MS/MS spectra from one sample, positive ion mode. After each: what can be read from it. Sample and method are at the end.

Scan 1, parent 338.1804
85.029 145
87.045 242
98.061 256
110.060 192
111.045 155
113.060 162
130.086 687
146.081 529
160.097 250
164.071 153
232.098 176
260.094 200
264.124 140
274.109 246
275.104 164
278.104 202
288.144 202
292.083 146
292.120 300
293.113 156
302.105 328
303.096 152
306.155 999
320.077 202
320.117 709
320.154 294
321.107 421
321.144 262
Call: Best ion formula, uncertain: C14H28NO8+. Elutes at 2.2 min.

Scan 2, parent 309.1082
124.076 136 C7H10NO+ (C7H7NO5 lost)
157.101 109
202.086 108 C12H12NO2+ (C2H5NO4 lost)
203.105 128
220.097 115 C12H14NO3+ (C2H3NO3 lost)
245.089 110 C10H15NO6+•
245.120 104
246.077 234 C13H12NO4+ (CH5NO2 lost)
246.113 150
247.110 144
247.144 104
248.128 102
249.125 143
263.105 264 C13H15N2O4+ (CH2O2 lost)
263.140 191
264.088 113 C13H14NO5+ (CH3NO lost)
264.122 151
265.119 106 C13H17N2O4+ (CO2 lost)
273.122 230
274.071 226 C14H12NO5+ (H2O + NH3 lost)
274.107 127
277.118 165
279.146 142
291.097 781 C14H15N2O5+ (H2O lost)
291.134 901
292.082 287 C14H14NO6+ (NH3 lost)
292.120 302
309.109 999 precursor
Call: C14H17N2O6+; most likely C14H16N2O6 as [M+H]+. No structure assigned. This scan alone may not settle the call. Estimated probability 0.81. Elutes at 2.3 min.

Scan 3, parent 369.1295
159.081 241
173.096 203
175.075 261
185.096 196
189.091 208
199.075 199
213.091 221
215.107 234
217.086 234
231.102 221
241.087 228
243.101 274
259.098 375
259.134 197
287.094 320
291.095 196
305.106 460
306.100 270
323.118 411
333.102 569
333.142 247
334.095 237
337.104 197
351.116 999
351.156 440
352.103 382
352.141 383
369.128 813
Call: Mass differences fit CH4O to 337.104, H2O + NH3 to 334.095. No formula scored well. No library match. Elutes at 2.4 min.

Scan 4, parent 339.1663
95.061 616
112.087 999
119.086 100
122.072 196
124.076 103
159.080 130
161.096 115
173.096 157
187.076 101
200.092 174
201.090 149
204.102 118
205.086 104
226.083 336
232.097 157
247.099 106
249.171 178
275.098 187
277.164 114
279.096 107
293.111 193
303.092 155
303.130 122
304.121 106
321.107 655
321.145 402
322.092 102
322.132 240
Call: Low-mass fragments fit 124.076 C7H10NO+, 122.072 C6H8N3+, 119.086 C9H11+, 112.087 C5H10N3+, 95.061 C5H7N2+. No formula scored well. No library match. Elutes at 2.4 min.

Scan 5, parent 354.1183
83.050 161 C5H7O+
99.044 204 C5H7O2+
124.076 173 C7H10NO+
159.080 150 C11H11O+ (C5H9NO7 lost)
175.076 160 C11H11O2+ (C5H9NO6 lost)
201.091 166 C13H13O2+ (C3H7NO6 lost)
230.082 161 C13H12NO3+ (C3H8O5 lost)
230.118 162 C14H16NO2+ (C2H4O6 lost)
244.098 185 C14H14NO3+ (C2H6O5 lost)
246.113 233 C14H16NO3+ (C2H4O5 lost)
248.092 220 C13H14NO4+ (C3H6O4 lost)
262.110 191
272.093 185 C15H14NO4+ (CH6O4 lost)
290.104 461 C15H16NO5+ (CH2O2 + H2O lost)
290.139 198
291.131 231
301.109 149
304.081 155 C15H14NO6+ (CH6O2 lost)
308.115 391 C15H18NO6+ (CH2O2 lost)
318.098 443 C16H16NO6+ (2 H2O lost)
318.134 222
319.085 189
319.123 353
336.109 999 C16H18NO7+ (H2O lost)
336.147 513
337.099 162
337.138 950
354.120 786 precursor
Call: Best ion formula, uncertain: C16H20NO8+. Estimated probability 0.67. Elutes at 2.4 min.

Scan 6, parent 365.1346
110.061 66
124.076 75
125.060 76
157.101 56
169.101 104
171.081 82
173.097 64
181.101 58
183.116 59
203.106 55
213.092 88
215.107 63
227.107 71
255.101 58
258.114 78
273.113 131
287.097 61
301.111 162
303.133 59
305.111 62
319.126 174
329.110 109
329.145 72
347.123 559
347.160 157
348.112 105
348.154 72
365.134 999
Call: Best ion formula, uncertain: C17H21N2O7+. This scan alone may not settle the call. Elutes at 2.3 min.

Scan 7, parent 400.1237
83.050 210 C5H7O+
85.029 339 C4H5O2+
99.045 377 C5H7O2+
101.060 284 C5H9O2+
111.044 285 C6H7O2+
113.024 208 C5H5O3+
127.039 346 C6H7O3+
155.034 999 C7H7O4+
169.050 360 C8H9O4+
173.045 430 C7H9O5+
229.086 204 C14H13O3+ (C3H9NO7 lost)
255.102 220 C16H15O3+ (CH7NO7 lost)
273.112 240 C16H17O4+ (CH5NO6 lost)
301.107 543
319.087 368
319.113 374
329.103 312
337.091 344
337.130 263
347.076 331 C17H15O8+ (2 H2O + NH3 lost)
347.112 635
364.105 236 C17H18NO8+ (2 H2O lost)
365.087 579 C17H17O9+ (H2O + NH3 lost)
365.125 774
382.110 274
383.098 347 C17H19O10+ (NH3 lost)
383.141 445
400.126 218 precursor
Call: Best ion formula, uncertain: C17H22NO10+. Estimated probability 0.76. Elutes at 2.3 min.

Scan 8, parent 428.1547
111.044 147 C6H7O2+
201.092 158 C13H13O2+
213.092 171 C14H13O2+
231.103 148 C14H15O3+ (C5H11NO7 lost)
255.101 199
267.101 149 C17H15O3+ (C2H11NO7 lost)
269.083 147 C16H13O4+ (C3H13NO6 lost)
273.076 159
273.112 206 C16H17O4+ (C3H9NO6 lost)
283.096 279
285.112 166 C17H17O4+ (C2H9NO6 lost)
287.092 157 C16H15O5+ (C3H11NO5 lost)
301.107 292 C17H17O5+ (C2H9NO5 lost)
311.091 166 C18H15O5+ (CH11NO5 lost)
329.102 505 C18H17O6+ (CH9NO4 lost)
329.139 148
347.113 607 C18H19O7+ (CH7NO3 lost)
357.097 264 C19H17O7+ (H9NO3 lost)
357.132 144
364.102 159
365.086 170
365.126 365 C18H21O8+ (CH5NO2 lost)
375.109 639 C19H19O8+ (2 H2O + NH3 lost)
375.146 168
393.081 258
393.121 999 C19H21O9+ (H2O + NH3 lost)
410.109 204
411.133 645
Call: C19H26NO10+; most likely C19H22O10 as [M+NH4]+. No structure assigned. Estimated probability 0.83. Elutes at 2.4 min.

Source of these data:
Source given for the study: environmental samples
Mass spectrometer: Q Exactive
Preparation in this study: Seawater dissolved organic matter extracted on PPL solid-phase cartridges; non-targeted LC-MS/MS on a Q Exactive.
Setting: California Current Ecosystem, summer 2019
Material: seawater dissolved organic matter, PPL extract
Extract: PPL solid-phase extraction
Data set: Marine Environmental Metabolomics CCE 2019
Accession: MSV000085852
